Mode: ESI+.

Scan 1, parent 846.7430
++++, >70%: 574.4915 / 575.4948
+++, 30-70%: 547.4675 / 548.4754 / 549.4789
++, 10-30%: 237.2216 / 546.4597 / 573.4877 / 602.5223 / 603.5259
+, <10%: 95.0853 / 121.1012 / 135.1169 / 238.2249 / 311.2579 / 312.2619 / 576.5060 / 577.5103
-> Tentative composition C53H98NO6+. The selected precursor is its M+2 isotope peak. RT = 26.6 min

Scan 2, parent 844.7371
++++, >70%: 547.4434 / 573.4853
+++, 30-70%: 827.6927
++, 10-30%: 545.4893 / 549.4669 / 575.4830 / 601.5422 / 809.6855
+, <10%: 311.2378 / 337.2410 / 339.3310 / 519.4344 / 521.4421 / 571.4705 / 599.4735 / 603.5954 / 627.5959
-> Likely formula C53H94O6 ([M+NH4]+, ion C53H98NO6+). RT = 26.7 min

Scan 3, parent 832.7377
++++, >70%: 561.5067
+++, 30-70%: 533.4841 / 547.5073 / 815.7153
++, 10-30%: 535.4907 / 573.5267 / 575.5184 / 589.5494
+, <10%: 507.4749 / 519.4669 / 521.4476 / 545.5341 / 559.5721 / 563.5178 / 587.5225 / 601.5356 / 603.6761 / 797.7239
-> Tentative composition C52H98NO6+. RT = 26.8 min.
Annotated peaks: 547.5073 = C36H67O3+; 561.5067 = C33H69O6+; 815.7153 = C52H95O6+

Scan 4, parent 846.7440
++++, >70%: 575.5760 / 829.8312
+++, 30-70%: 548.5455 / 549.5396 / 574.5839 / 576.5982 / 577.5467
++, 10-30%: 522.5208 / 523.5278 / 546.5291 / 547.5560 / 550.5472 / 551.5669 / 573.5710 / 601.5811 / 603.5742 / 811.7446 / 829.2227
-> Tentative composition C53H98NO6+. The selected precursor is its M+2 isotope peak. RT = 26.8 min

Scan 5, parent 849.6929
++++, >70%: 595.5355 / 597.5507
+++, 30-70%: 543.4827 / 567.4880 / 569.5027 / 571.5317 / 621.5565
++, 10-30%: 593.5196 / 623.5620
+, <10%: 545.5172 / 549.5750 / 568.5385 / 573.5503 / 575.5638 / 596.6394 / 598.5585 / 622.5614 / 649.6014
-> Ion formula C53H94NaO6+; adduct and structure open. This scan alone may not settle the call. RT = 26.8 min

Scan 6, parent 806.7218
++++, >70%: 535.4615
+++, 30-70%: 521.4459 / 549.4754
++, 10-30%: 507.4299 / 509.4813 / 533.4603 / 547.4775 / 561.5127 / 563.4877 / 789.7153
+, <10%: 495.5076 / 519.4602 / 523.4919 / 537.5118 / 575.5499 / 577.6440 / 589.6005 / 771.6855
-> Ion formula C50H96NO6+; adduct and structure open. RT = 26.8 min

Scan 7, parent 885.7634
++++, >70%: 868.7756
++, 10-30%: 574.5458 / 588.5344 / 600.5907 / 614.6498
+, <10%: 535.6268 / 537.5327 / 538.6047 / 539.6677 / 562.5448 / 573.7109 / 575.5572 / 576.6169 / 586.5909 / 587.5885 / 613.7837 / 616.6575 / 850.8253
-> Tentative composition C55H101N2O6+. Another ion of the same compound would help confirm this. Much of the strong signal is not assigned to this ion. RT = 26.9 min

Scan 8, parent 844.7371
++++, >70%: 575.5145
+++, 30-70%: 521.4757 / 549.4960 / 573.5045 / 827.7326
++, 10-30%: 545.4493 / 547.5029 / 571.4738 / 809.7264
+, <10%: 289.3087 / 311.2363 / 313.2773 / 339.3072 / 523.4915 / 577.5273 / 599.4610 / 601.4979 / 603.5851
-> Ion formula C53H98NO6+; adduct and structure open. RT = 26.9 min

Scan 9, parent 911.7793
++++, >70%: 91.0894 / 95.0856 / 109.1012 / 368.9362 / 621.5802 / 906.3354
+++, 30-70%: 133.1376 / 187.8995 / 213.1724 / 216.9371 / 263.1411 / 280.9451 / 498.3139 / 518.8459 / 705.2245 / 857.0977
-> Tentative composition C57H103N2O6+. Another ion of the same compound would help confirm this. RT = 26.9 min

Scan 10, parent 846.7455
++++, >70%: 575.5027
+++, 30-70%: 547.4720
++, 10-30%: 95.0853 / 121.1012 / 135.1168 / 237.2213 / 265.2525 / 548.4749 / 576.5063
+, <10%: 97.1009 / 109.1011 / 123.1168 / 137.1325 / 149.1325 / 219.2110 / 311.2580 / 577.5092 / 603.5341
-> By mass alone: 149.1325 C11H17+, 135.1168 C10H15+, 123.1168 C9H15+, 121.1012 C9H13+, 109.1011 C8H13+, 97.1009 C7H13+, 95.0853 C7H11+. RT = 26.9 min

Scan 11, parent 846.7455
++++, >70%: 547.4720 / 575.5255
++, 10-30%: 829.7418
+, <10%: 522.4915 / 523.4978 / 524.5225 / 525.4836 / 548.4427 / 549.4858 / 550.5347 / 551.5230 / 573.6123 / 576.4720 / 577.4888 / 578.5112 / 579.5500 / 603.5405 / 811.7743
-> Tentative composition C53H98NO6+. RT = 26.9 min

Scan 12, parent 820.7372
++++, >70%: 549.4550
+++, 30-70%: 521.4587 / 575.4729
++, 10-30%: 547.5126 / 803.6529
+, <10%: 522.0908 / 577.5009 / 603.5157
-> Tentative composition C51H98NO6+. RT = 27.0 min

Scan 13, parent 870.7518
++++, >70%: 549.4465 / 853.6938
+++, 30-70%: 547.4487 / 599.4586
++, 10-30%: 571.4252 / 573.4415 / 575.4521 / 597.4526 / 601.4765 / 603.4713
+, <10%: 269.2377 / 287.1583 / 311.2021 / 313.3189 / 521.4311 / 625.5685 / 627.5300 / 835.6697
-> Tentative composition C55H100NO6+. Much of the strong signal is not assigned to this ion. RT = 27.0 min

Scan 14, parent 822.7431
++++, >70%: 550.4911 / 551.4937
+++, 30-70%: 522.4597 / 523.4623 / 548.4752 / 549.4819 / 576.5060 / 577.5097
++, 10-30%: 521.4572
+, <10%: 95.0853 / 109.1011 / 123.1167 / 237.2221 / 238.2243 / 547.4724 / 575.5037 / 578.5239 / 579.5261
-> Tentative composition C51H98NO6+. The selected precursor is its M+2 isotope peak. RT = 27.0 min

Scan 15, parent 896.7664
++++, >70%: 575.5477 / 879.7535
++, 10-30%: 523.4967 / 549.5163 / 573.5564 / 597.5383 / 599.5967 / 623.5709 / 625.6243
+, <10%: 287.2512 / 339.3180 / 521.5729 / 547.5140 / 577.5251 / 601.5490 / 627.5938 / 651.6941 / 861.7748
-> Tentative composition C57H102NO6+. RT = 27.0 min

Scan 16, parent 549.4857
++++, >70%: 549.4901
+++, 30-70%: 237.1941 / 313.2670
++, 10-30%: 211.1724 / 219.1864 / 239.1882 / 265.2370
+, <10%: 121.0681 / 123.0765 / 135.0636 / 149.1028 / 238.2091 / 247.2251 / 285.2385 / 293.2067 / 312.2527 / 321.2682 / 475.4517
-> Ion formula C35H65O4+; adduct and structure open. This scan alone may not settle the call. Much of the strong signal is not assigned to this ion. RT = 27.0 min

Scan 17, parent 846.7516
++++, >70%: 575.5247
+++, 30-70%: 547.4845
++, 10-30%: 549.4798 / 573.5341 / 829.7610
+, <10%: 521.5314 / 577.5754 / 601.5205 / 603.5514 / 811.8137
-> Tentative composition C53H100NO6+. RT = 27.1 min.
Annotated peaks: 575.5247 = C34H71O6+; 601.5205 = C39H69O4+

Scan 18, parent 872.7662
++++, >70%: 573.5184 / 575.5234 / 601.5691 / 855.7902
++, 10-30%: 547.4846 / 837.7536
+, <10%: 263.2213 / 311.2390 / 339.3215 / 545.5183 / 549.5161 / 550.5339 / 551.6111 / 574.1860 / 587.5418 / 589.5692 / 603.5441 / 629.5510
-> Tentative composition C55H102NO6+. This scan alone may not settle the call. RT = 27.1 min

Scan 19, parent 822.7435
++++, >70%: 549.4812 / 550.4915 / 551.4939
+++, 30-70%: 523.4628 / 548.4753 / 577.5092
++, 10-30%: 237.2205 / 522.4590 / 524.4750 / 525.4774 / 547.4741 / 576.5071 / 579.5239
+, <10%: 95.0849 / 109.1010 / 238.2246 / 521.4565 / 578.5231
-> Tentative composition C51H98NO6+. The selected precursor is its M+2 isotope peak. RT = 27.1 min

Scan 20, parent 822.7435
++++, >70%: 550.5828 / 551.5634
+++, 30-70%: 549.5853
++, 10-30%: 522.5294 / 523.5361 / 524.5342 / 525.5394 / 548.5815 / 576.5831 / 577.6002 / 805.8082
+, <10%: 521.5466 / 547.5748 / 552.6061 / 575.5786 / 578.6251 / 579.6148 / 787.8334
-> Tentative composition C51H98NO6+. The selected precursor is its M+2 isotope peak. RT = 27.1 min

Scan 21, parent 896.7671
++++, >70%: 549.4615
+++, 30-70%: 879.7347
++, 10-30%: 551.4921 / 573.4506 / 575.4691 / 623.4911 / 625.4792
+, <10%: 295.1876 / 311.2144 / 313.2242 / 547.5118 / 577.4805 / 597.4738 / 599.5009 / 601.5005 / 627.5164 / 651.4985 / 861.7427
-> Ion formula C57H102NO6+; adduct and structure open. RT = 27.2 min

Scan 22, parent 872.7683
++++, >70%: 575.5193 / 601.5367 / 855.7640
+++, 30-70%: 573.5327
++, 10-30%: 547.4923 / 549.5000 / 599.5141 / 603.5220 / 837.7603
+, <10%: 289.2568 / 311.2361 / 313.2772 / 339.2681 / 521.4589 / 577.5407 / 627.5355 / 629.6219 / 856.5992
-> Tentative composition C55H102NO6+. RT = 27.2 min

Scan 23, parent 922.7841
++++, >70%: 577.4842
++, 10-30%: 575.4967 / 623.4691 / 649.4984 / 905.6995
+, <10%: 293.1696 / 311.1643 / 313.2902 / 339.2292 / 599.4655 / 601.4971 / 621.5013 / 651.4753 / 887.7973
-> Tentative composition C59H104NO6+. RT = 27.2 min.
Annotated peaks: 623.4691 = C40H63O5+

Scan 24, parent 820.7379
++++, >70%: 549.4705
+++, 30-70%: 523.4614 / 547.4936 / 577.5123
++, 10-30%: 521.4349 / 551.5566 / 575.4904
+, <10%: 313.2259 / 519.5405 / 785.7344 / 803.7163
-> Tentative composition C51H98NO6+. RT = 27.2 min

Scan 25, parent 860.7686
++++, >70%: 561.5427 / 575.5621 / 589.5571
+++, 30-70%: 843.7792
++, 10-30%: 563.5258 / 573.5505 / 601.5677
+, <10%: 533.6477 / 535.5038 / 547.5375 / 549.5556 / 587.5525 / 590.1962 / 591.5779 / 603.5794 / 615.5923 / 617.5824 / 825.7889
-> Ion formula C54H102NO6+; adduct and structure open. Class: Glycerolipids. This scan alone may not settle the call. RT = 27.2 min.
Annotated peaks: 589.5571 = C39H73O3+

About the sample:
Species: Homo sapiens
Instrument: LTQ Orbitrap Velos
Study design: Lipidomics of human cell lines to see how Zika virus infection changes host lipids, especially sphingolipids. Huh7 cells were mock or Zika infected for 24 and 48 h, HEK293T cells expressed ZIKV NS4B versus empty vector, and Huh7 cells were treated with sphingolipid synthesis inhibitors versus vehicle.
Time: 48 h post infection
Material: cultured cells (lipid extract)
Treatment: mock infection
Method: positive ion mode lipidomics, LC-MS/MS
Strain: Huh7 cell line
Dataset: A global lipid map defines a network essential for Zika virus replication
